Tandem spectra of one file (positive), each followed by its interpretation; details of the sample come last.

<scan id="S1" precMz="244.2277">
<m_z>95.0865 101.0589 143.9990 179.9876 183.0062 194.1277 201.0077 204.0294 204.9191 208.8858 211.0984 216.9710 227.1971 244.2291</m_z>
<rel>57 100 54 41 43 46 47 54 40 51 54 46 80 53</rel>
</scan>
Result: Ion formula probably C14H30NO2+. Some main peaks are unassigned, so the spectrum may be mixed. Retention 127 s.

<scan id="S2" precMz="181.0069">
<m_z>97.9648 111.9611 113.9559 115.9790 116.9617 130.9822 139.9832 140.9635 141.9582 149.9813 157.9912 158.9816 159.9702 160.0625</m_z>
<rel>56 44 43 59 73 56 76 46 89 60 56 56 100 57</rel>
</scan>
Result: Unknown. Retention 140 s.

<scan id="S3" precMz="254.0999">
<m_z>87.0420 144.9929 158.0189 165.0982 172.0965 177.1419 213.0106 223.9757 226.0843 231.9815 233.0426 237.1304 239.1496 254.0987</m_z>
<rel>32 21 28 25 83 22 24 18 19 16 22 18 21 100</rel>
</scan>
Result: The ion is C10H17NNaO5+. This scan alone may not settle the call. Retention 152 s.

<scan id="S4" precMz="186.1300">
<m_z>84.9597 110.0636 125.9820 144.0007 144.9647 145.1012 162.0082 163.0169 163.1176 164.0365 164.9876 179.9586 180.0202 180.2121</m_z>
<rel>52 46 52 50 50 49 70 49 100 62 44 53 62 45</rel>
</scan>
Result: Unknown. Retention 179 s.

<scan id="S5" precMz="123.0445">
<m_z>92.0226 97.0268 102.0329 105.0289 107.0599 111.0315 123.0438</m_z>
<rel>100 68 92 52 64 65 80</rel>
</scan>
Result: Ion formula probably C7H7O2+. Some main peaks are unassigned, so the spectrum may be mixed. Retention 180 s.

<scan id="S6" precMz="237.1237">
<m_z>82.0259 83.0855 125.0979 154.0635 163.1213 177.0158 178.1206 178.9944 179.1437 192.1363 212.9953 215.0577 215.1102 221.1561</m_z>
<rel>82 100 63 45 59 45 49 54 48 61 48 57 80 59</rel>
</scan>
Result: Small ions: 125.0979 C8H13O+, 83.0855 C6H11+. Retention 274 s.

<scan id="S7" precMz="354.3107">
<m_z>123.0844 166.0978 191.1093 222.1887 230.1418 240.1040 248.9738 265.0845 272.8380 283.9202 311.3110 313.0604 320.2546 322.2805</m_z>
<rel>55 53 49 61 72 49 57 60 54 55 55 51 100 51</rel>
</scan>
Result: No confident match or formula. Retention 281 s.

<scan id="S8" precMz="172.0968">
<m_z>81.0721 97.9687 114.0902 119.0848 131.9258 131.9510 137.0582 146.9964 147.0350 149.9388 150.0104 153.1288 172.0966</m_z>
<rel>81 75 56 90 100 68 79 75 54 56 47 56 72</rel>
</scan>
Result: Ion formula probably C8H14NO3+. This scan alone may not settle the call. Some main peaks are unassigned, so the spectrum may be mixed. Retention 316 s.

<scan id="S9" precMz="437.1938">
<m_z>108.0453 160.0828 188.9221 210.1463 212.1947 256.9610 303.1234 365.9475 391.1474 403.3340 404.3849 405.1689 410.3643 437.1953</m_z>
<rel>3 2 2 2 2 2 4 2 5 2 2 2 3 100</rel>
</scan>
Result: Ion formula probably C24H30NaO6+. This ion alone may not settle the call. Retention 323 s.

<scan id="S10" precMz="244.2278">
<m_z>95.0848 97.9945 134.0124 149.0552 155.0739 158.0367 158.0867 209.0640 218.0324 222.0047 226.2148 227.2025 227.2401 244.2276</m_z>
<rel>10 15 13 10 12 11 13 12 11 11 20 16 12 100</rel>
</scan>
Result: The ion is C14H30NO2+. Retention 330 s.

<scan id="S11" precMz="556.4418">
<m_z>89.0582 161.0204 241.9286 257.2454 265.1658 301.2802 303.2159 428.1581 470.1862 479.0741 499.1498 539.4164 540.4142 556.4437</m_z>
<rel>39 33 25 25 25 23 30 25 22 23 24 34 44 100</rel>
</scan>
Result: Ion formula probably C28H62NO9+. Some main peaks are unassigned, so the spectrum may be mixed. Retention 408 s.

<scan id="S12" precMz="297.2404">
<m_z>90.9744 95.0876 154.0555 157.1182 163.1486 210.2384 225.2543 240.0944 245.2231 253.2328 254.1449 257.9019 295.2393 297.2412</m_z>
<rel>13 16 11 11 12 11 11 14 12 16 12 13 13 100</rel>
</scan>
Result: Ion formula probably C18H33O3+. This scan alone may not settle the call. Retention 411 s.

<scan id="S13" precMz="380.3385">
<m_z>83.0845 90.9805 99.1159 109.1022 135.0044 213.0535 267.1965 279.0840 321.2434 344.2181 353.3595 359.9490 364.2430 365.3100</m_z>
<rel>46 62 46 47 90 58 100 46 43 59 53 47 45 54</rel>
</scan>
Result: Small ions: 109.1022 C8H13+, 99.1159 C7H15+, 83.0845 C6H11+. Retention 413 s.

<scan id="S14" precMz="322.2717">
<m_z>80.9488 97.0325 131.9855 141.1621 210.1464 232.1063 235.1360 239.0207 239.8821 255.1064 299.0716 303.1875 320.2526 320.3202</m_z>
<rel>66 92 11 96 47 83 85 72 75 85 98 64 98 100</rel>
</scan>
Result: Ion formula probably C18H37NNaO2+. This ion alone may not settle the call. Some main peaks are unassigned, so the spectrum may be mixed. Retention 415 s.

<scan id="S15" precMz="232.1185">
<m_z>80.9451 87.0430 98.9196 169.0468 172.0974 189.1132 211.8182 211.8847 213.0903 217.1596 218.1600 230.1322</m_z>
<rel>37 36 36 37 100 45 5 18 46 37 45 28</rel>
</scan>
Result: Ion formula probably C10H18NO5+. Some main peaks are unassigned, so the spectrum may be mixed. Retention 417 s.

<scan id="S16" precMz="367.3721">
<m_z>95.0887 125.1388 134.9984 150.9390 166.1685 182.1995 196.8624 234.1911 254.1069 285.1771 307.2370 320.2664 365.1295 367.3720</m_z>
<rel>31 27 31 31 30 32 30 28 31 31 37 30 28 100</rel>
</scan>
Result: Ion formula probably C23H47N2O+. This scan alone may not settle the call. Some main peaks are unassigned, so the spectrum may be mixed. Retention 433 s.

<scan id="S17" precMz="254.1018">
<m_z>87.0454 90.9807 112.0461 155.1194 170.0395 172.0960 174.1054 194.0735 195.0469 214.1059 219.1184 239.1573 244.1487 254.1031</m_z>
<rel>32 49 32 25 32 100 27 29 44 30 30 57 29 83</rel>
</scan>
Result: Small ions: 87.0454 C4H7O2+. Retention 434 s.

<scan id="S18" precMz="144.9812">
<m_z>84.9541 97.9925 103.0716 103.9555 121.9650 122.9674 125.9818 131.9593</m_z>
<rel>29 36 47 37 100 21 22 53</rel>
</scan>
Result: Likely inorganic or metal-containing ion. Retention 436 s.

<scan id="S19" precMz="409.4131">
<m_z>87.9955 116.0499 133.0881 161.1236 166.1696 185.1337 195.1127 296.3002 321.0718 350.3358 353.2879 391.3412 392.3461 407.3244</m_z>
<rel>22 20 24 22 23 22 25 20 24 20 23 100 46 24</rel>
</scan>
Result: Small ions: 116.0499 C8H6N+. Retention 452 s.

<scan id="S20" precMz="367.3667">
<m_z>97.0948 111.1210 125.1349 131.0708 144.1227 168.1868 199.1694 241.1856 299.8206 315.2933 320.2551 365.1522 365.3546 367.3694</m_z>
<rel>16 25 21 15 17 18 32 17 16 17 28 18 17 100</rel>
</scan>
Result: Not annotated. Retention 580 s.

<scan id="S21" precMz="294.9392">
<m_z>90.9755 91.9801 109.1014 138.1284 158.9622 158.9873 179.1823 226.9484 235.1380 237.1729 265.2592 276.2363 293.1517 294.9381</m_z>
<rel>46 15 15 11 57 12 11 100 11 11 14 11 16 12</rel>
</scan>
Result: Unknown. Retention 592 s.

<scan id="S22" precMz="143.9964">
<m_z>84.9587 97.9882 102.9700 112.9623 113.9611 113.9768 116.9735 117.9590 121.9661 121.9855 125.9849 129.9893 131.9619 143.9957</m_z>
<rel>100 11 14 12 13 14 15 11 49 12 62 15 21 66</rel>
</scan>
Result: Likely inorganic or metal-containing ion. This scan alone may not settle the call. Retention 600 s.

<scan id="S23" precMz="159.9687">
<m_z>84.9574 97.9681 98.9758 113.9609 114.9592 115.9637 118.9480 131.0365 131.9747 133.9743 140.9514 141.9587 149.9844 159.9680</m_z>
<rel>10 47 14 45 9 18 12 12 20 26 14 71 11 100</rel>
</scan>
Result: Neutral losses: H2O to 141.9587, CO to 131.9747. Retention 601 s.

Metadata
Organism: Pan troglodytes
Instrument: maXis
Preparation in this study: Skin swabs extracted; C18 reversed-phase LC-MS/MS, positive mode, maXis qTOF.
This injection: method: C18 reversed-phase, positive mode, maXis; material: skin swab
Dataset: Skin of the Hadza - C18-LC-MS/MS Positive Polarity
